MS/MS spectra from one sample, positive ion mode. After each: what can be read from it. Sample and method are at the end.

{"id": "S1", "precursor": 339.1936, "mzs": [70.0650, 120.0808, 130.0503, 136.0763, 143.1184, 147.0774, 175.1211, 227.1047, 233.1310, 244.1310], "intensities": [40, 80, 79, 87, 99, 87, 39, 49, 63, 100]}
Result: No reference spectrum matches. No formula scored well. Low-mass fragments fit 70.0650 C4H8N+. Possible markers: 70.0650 (proline immonium). RT = 2.7 min

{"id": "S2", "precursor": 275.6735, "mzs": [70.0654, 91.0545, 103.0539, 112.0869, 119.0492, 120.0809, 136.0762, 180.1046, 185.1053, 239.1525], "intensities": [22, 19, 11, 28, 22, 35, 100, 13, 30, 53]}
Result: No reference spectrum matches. No formula scored well. Low-mass fragments fit 70.0654 C4H8N+. Possible markers: 70.0654 (proline immonium). RT = 2.7 min

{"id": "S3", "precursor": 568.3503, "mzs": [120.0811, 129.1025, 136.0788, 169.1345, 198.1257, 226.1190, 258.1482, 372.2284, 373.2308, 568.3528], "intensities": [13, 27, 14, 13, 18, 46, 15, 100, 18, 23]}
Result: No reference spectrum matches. No formula scored well. RT = 2.8 min

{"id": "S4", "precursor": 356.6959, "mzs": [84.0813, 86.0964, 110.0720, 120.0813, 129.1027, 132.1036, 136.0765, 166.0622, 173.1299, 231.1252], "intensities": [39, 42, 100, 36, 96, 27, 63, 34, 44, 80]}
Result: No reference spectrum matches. No formula scored well. Low-mass fragments fit 86.0964 C5H12N+. Possible markers: 86.0964 (leucine or isoleucine immonium). RT = 2.8 min

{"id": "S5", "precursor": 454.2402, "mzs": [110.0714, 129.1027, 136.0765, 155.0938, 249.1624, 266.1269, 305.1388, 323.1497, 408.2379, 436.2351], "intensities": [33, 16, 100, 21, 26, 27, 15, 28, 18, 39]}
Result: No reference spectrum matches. No formula scored well. RT = 2.8 min

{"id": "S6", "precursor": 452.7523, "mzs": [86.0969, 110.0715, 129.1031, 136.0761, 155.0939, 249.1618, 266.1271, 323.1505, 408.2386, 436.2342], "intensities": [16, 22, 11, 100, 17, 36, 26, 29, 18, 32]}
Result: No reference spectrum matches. No formula scored well. Low-mass fragments fit 86.0969 C5H12N+. Possible markers: 86.0969 (leucine or isoleucine immonium). RT = 2.8 min

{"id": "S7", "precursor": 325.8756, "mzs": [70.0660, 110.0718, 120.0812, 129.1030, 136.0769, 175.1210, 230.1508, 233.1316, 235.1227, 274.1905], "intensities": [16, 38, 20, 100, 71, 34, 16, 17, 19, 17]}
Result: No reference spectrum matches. No formula scored well. RT = 2.9 min

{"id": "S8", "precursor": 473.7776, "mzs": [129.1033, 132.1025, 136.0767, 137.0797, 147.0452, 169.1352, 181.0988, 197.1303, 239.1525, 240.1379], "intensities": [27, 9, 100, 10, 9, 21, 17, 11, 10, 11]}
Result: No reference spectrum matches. No formula scored well. RT = 2.9 min

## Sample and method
Organism or sample type: Mus musculus
MS platform: impact
Method: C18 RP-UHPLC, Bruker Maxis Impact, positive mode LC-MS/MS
Keywords: GNPS, Metabolomics, mus musculus
